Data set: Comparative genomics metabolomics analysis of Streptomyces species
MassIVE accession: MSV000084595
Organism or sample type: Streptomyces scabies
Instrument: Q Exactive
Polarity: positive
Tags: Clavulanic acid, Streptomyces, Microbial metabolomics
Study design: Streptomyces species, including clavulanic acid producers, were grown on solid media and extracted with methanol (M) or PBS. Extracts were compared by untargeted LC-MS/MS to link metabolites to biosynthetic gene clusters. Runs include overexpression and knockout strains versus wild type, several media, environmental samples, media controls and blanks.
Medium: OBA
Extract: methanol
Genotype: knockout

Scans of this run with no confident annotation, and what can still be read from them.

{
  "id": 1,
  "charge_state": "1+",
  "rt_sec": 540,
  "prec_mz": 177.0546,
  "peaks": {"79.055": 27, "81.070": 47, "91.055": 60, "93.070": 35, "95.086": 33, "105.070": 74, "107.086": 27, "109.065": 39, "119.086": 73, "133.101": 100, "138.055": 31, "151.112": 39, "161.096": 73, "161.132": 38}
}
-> The ion is C10H9O3+. Some main peaks are unassigned, so the spectrum may be mixed.

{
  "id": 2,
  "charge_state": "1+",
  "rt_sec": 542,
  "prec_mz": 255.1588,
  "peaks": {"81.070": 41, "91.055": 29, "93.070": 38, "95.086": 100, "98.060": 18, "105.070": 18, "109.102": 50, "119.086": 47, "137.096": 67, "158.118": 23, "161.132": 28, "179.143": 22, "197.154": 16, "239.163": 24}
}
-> Likely formula C14H22O4 ([M+H]+, ion C14H23O4+). Estimated probability 0.73.
Annotated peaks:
- 81.070 = C6H9+
- 91.055 = C7H7+
- 93.070 = C7H9+
- 95.086 = C7H11+
- 105.070 = C8H9+
- 109.102 = C8H13+
- 119.086 = C9H11+
- 137.096 = C9H13O+
- 161.132 = C12H17+ (C2H6O4 lost)
- 179.143 = C12H19O+ (C2H4O3 lost)
- 197.154 = C12H21O2+ (C2H2O2 lost)

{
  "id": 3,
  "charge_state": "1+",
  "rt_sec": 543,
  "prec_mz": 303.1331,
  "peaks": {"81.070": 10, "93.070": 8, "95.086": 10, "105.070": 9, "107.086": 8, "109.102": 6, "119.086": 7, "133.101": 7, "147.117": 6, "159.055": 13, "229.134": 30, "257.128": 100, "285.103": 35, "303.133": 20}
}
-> Ion formula probably C16H19N2O4+. A better scan would help confirm this. Estimated probability 0.74.
Annotated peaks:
- 81.070 = C6H9+
- 93.070 = C7H9+
- 95.086 = C7H11+
- 105.070 = C8H9+
- 107.086 = C8H11+
- 109.102 = C8H13+
- 119.086 = C9H11+
- 133.101 = C10H13+
- 147.117 = C11H15+
- 159.055 = C9H7N2O+
- 229.134 = C14H17N2O+ (C2H2O3 lost)
- 257.128 = C15H17N2O2+ (CH2O2 lost)
- 303.133 = C16H19N2O4+ precursor

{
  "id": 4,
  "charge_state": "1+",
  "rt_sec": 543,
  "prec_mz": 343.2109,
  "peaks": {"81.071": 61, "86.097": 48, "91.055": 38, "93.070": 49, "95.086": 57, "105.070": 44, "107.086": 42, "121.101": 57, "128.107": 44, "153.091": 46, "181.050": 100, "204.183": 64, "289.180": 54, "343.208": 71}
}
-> Losses from the precursor: 3 H2O to 289.180. Low-mass fragments fit 128.107 C7H14NO+, 121.101 C9H13+, 107.086 C8H11+, 105.070 C8H9+, 95.086 C7H11+, 93.070 C7H9+, 91.055 C7H7+, 86.097 C5H12N+.

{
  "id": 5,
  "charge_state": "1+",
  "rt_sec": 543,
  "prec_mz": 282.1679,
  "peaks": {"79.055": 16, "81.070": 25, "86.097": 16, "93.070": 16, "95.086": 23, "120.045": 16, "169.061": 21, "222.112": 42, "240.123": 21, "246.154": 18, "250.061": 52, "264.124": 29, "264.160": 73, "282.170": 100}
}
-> Low-mass fragments fit 95.086 C7H11+, 86.097 C5H12N+, 81.070 C6H9+, 79.055 C6H7+.

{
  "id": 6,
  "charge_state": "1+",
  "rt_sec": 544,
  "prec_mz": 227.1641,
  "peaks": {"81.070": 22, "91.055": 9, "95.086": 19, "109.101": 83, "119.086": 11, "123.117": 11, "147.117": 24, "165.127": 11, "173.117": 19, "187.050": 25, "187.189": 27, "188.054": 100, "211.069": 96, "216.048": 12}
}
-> Likely formula C13H22O3 ([M+H]+, ion C13H23O3+). Some main peaks are unassigned, so the spectrum may be mixed.

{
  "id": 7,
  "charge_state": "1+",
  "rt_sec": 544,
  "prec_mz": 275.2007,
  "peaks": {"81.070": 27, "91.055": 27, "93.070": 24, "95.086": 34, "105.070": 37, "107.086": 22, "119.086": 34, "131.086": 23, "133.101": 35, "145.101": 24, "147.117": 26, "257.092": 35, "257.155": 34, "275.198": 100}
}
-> Low-mass fragments fit 147.117 C11H15+, 145.101 C11H13+, 133.101 C10H13+, 131.086 C10H11+, 119.086 C9H11+, 107.086 C8H11+, 105.070 C8H9+, 95.086 C7H11+, 93.070 C7H9+, 91.055 C7H7+, 81.070 C6H9+.

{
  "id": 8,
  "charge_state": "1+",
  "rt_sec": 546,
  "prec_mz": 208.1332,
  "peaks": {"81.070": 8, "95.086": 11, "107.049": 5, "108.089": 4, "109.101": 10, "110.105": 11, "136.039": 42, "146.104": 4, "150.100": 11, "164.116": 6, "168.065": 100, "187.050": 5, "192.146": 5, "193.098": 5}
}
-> Ion formula probably C12H18NO2+. Some main peaks are unassigned, so the spectrum may be mixed.

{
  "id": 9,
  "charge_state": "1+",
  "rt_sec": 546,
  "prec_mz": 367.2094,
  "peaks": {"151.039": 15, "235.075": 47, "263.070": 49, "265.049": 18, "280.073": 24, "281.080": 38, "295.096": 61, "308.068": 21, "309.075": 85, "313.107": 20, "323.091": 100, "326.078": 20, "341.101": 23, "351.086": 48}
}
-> Low-mass fragments fit 151.039 C8H7O3+.

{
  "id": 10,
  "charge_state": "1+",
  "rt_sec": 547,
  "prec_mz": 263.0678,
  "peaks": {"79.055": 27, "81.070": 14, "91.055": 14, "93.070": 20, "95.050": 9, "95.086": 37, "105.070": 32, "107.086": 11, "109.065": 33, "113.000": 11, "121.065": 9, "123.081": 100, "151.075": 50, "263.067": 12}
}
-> Ion formula probably C10H16O6P+. Estimated probability 0.51.
Annotated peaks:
- 79.055 = C6H7+
- 81.070 = C6H9+
- 91.055 = C7H7+
- 93.070 = C7H9+
- 95.050 = C6H7O+
- 95.086 = C7H11+
- 105.070 = C8H9+
- 107.086 = C8H11+
- 109.065 = C7H9O+
- 113.000 = CH6O4P+
- 121.065 = C8H9O+
- 123.081 = C8H11O+
- 151.075 = C9H11O2+
- 263.067 = C10H16O6P+ precursor
Ranked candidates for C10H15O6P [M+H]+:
- COP1(=O)OCC2COC(=O)C2=C(C(C)C)O1 (13%)
- CCCC1=C2C(=O)OCC2COP(=O)(OC)O1 (3%)
- not listed (84%)

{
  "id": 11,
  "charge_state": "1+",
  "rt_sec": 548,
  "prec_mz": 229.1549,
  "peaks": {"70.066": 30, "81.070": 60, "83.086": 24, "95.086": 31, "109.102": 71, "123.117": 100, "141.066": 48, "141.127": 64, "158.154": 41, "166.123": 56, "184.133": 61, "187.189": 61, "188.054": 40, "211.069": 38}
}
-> Ranked ion formulas (unconfirmed): C11H21N2O3+ (79% of fragment height). Losses from the precursor: CH3NO to 184.133. Low-mass fragments fit 166.123 C10H16NO+, 158.154 C9H20NO+, 141.127 C9H17O+, 141.066 C6H9N2O2+, 123.117 C9H15+, 109.102 C8H13+, 95.086 C7H11+, 83.086 C6H11+, 81.070 C6H9+.

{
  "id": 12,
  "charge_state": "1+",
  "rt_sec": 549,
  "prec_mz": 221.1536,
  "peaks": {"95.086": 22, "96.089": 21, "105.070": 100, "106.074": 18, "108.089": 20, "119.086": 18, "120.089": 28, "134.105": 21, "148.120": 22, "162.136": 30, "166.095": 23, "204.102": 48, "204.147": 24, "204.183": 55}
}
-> The ion is C14H21O2+. Some main peaks are unassigned, so the spectrum may be mixed.

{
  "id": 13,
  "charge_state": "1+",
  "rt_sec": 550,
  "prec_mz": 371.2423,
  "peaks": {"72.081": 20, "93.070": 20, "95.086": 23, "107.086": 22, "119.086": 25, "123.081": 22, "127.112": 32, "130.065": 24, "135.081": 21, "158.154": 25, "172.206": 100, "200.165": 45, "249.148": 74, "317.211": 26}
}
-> Losses from the precursor: 3 H2O to 317.211. Low-mass fragments fit 172.206 C11H26N+, 158.154 C9H20NO+, 135.081 C9H11O+, 130.065 C9H8N+, 127.112 C8H15O+, 123.081 C8H11O+, 119.086 C9H11+, 107.086 C8H11+, 95.086 C7H11+, 93.070 C7H9+.

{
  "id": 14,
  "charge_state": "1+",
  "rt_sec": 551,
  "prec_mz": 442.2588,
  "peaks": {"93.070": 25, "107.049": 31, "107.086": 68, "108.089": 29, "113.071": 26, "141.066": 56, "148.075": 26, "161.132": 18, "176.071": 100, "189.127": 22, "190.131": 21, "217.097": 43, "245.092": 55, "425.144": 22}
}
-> Low-mass fragments fit 161.132 C12H17+, 148.075 C9H10NO+, 141.066 C6H9N2O2+, 113.071 C5H9N2O+, 107.086 C8H11+, 107.049 C7H7O+, 93.070 C7H9+.

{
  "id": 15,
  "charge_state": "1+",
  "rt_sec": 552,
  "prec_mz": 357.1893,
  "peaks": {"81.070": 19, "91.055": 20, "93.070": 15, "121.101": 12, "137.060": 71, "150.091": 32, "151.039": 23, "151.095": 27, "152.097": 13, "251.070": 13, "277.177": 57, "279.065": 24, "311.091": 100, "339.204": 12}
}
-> Low-mass fragments fit 150.091 C9H12NO+, 121.101 C9H13+, 93.070 C7H9+, 91.055 C7H7+, 81.070 C6H9+.
